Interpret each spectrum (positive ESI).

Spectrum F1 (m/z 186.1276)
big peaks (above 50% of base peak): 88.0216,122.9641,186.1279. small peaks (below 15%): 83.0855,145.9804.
Reads as inorganic or metal-containing ion. A better scan would help confirm this. Estimated probability 0.78. Retention 9.0 min.

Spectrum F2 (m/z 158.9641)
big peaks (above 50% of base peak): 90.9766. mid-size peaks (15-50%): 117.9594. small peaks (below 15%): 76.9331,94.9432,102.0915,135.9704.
Reads as inorganic or metal-containing ion. Estimated probability 0.80. Retention 9.0 min.

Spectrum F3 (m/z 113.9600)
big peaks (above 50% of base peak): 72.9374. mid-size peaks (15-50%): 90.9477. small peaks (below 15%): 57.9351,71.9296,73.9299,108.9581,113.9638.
Reads as inorganic or metal-containing ion. Estimated probability 0.80. Retention 9.0 min.

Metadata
Source: Rattus norvegicus
Acquired on: Q Exactive
Study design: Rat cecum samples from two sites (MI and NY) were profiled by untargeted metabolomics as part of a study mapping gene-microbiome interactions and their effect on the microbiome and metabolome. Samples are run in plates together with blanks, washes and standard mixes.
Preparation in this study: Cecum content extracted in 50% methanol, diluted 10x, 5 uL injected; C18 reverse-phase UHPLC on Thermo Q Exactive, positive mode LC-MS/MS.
Sample: method: C18 reverse phase, positive mode, Q Exactive; material: cecum; setting: site MI; extract: 50% MeOH
Title: CMI - SEED - Cecum Metabolomics
